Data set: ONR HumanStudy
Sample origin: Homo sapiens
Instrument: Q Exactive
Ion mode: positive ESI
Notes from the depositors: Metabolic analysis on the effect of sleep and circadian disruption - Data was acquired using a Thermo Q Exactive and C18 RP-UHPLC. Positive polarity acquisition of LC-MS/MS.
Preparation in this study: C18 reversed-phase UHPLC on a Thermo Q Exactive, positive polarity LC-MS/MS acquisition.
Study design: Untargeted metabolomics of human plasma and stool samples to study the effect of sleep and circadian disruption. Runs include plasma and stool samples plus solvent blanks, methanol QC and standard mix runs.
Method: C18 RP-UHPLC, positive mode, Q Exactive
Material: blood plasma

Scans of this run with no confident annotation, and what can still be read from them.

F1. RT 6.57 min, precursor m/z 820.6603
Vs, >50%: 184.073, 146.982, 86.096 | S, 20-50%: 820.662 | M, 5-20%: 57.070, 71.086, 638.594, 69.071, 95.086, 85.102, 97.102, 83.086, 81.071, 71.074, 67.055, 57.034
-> By mass alone: 95.086 C7H11+, 86.096 C5H12N+, 85.102 C6H13+, 83.086 C6H11+, 81.071 C6H9+, 71.086 C5H11+, 69.071 C5H9+, 67.055 C5H7+, 57.070 C4H9+, 57.034 C3H5O+.

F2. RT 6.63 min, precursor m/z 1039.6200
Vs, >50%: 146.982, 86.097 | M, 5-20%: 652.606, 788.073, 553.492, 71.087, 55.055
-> By mass alone: 86.097 C5H12N+, 55.055 C4H7+. Commonly read as 86.097 (leucine or isoleucine immonium), though other structures fit.

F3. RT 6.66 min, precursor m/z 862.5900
Vs, >50%: 146.981 [C2H5NaO4P+], 86.096 [C5H12N+] | S, 20-50%: 184.073 | M, 5-20%: 71.086 [C5H11+], 628.840, 739.139, 264.272, 83.086 [C6H11+], 95.086 [C7H11+], 784.594, 413.713, 301.854, 57.070 [C4H9+], 230.019 [C6H10NNaO5P+], 69.071 [C5H9+], 85.102 [C6H13+] | W, <5%: 55.055 [C4H7+]
-> Tentative composition C47H86NNaO9P+. This ion alone may not settle the call.

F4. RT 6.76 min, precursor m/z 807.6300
Vs, >50%: 146.982 [C2H5NaO4P+], 86.096 [C5H12N+] | S, 20-50%: 624.568 | M, 5-20%: 626.587, 748.562 [C42H80NNaO6P+ (loss of C3H9N)], 750.582, 184.074, 625.593, 81.070 [C6H9+], 95.085 [C7H11+], 749.576, 71.073 | W, <5%: 67.055 [C5H7+], 57.071 [C4H9+]
-> A weak lead: SM 40:2;O2, C45H89N2O6P, [M+Na]+.

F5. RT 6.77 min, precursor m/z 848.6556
Vs, >50%: 184.073 [C5H15NO4P+] | S, 20-50%: 86.096 [C5H12N+], 146.982 | W, <5%: 83.086 [C6H11+], 57.071 [C4H9+]
-> Tentative composition C50H91NO7P+. A better scan would help confirm this.

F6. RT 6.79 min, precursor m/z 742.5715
Vs, >50%: 146.982 [C2H5NaO4P+], 86.096 [C5H12N+], 57.070 [C4H9+], 71.086 [C5H11+], 184.073 | S, 20-50%: 85.101 [C6H13+], 683.498 [C37H73NaO7P+ (loss of C3H9N)], 57.034 [C3H5O+], 537.525 [C35H69O3+], 684.501 | M, 5-20%: 742.572 [precursor], 538.527, 559.504 [C35H68NaO3+], 87.100 | W, <5%: 99.118 [C7H15+], 95.086 [C7H11+], 447.355
-> Ion C40H82NNaO7P+, likely [M+Na]+ of C40H82NO7P; structure open. Class: Glycerophospholipids.

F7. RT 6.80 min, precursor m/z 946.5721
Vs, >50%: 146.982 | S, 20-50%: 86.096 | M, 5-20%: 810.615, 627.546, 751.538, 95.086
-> By mass alone: 95.086 C7H11+, 86.096 C5H12N+.

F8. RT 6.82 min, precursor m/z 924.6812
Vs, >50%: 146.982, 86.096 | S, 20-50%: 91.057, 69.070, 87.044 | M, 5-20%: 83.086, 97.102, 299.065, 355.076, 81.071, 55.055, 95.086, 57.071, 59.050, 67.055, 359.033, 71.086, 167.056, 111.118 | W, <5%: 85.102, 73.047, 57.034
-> By mass alone: 111.118 C8H15+, 97.102 C7H13+, 95.086 C7H11+, 87.044 C4H7O2+, 86.096 C5H12N+, 83.086 C6H11+, 81.071 C6H9+, 71.086 C5H11+, 69.070 C5H9+, 67.055 C5H7+, 59.050 C3H7O+, 57.071 C4H9+, 55.055 C4H7+. Commonly read as 86.096 (leucine or isoleucine immonium), though other structures fit.

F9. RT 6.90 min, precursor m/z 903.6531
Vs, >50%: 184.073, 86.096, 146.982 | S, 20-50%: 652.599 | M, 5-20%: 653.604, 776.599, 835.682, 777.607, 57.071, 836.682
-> By mass alone: 86.096 C5H12N+, 57.071 C4H9+.

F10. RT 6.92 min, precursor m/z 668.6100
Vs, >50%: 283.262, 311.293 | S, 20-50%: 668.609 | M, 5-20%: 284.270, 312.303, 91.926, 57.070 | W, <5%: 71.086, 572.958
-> By mass alone: 57.070 C4H9+. Ranked ion formulas (unconfirmed): C41H83NO3P+ (score 0.10, explains 82%).

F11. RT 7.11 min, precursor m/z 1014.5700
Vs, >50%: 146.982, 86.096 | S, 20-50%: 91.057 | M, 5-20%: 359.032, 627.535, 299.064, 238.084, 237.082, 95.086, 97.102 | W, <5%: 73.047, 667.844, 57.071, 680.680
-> By mass alone: 97.102 C7H13+, 95.086 C7H11+, 86.096 C5H12N+. Commonly read as 86.096 (leucine or isoleucine immonium), though other structures fit.

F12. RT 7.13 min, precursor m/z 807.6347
Vs, >50%: 146.982 [C2H5NaO4P+], 86.096 [C5H12N+] | S, 20-50%: 624.569 | M, 5-20%: 626.588, 748.561 [C42H80NNaO6P+ (loss of C3H9N)], 625.593, 184.073, 750.579 [C42H82NNaO6P+ (loss of C3H7N)], 749.569, 71.073, 95.085 [C7H11+], 81.071 [C6H9+] | W, <5%: 807.631 [precursor], 67.055 [C5H7+]
-> A weak lead: SM 40:2;O2, C45H89N2O6P, [M+Na]+.

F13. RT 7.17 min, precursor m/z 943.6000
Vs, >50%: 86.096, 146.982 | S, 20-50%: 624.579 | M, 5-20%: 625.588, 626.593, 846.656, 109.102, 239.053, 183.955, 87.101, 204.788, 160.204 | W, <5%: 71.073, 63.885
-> By mass alone: 109.102 C8H13+, 86.096 C5H12N+. Commonly read as 86.096 (leucine or isoleucine immonium), though other structures fit.

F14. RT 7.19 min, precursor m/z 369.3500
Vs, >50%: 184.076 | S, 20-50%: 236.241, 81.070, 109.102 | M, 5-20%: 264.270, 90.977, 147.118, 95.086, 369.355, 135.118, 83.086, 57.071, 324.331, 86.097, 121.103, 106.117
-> By mass alone: 109.102 C8H13+, 95.086 C7H11+, 86.097 C5H12N+, 83.086 C6H11+, 81.070 C6H9+, 57.071 C4H9+.

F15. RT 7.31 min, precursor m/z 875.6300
Vs, >50%: 184.073 [C5H15NO4P+] | S, 20-50%: 86.096 [C5H12N+], 146.982 | M, 5-20%: 624.582 | W, <5%: 125.001
-> Tentative composition C50H88N2O8P+. This ion alone may not settle the call.

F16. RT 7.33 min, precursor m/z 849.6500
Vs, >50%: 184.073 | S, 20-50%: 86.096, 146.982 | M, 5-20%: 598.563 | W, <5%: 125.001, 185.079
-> Tentative composition C50H91NO7P+. The selected precursor is its M+1 isotope peak.

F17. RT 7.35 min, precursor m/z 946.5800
Vs, >50%: 146.982 [C2H5NaO4P+], 86.096 [C5H12N+] | M, 5-20%: 95.086 [C7H11+], 627.541, 57.071 [C4H9+]
-> Tentative composition C50H86NNaO12P+.

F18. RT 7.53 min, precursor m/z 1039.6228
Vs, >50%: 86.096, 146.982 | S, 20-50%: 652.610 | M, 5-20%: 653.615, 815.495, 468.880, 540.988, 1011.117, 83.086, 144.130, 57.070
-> By mass alone: 86.096 C5H12N+, 83.086 C6H11+, 57.070 C4H9+. Commonly read as 86.096 (leucine or isoleucine immonium), though other structures fit.

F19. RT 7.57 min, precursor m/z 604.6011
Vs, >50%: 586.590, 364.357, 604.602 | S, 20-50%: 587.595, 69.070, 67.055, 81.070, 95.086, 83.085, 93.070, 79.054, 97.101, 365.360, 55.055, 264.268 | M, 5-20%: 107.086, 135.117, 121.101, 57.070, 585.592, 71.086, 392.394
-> Losses from the precursor: H2O to 586.590. By mass alone: 135.117 C10H15+, 121.101 C9H13+, 107.086 C8H11+, 97.101 C7H13+, 95.086 C7H11+, 93.070 C7H9+, 83.085 C6H11+, 81.070 C6H9+, 79.054 C6H7+, 71.086 C5H11+, 69.070 C5H9+, 67.055 C5H7+, 57.070 C4H9+, 55.055 C4H7+.

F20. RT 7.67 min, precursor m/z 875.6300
Vs, >50%: 184.073 [C5H15NO4P+], 86.096 [C5H12N+], 146.982 | M, 5-20%: 624.569, 626.584, 625.576, 748.560, 125.000 [C2H6O4P+] | W, <5%: 750.577 [C44H81NO6P+], 809.647, 71.073, 807.635, 57.070 [C4H9+]
-> Tentative composition C50H88N2O8P+. This ion alone may not settle the call.

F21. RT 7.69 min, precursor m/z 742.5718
Vs, >50%: 184.073 | S, 20-50%: 86.096 [C5H12N+], 146.982 [C2H5NaO4P+], 57.070 [C4H9+], 71.086 [C5H11+], 85.101 [C6H13+] | M, 5-20%: 683.497 [C37H73NaO7P+ (loss of C3H9N)], 57.034 [C3H5O+], 537.525 [C35H69O3+], 684.501, 742.571 [precursor], 95.086 [C7H11+] | W, <5%: 81.070 [C6H9+]
-> Tentative composition C40H82NNaO7P+.

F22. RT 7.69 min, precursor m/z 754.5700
Vs, >50%: 184.073 [C5H15NO4P+] | M, 5-20%: 86.096 [C5H12N+], 146.982, 363.288 [C23H39O3+], 185.077, 81.070 [C6H9+] | W, <5%: 337.273 [C21H37O3+], 67.055 [C5H7+]
-> Tentative composition C43H81NO7P+.
